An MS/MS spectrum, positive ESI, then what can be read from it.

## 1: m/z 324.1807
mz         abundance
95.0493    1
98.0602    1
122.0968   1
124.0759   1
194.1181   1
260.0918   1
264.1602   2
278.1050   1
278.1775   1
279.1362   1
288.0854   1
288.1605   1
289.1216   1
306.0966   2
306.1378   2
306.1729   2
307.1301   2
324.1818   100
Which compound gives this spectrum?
Ion formula probably C17H26NO5+. This scan alone may not settle the call. Retention time: 2.1 min.

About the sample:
Source given for the study: environmental samples
MS platform: Q Exactive
Preparation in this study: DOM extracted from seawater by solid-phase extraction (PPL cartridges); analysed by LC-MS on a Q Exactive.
Sample metadata: method: Q Exactive LC-MS; material: coral reef seawater dissolved organic matter; extract: solid-phase extraction (PPL); setting: coral reef
Project: DOM - Curacao Coral Reef
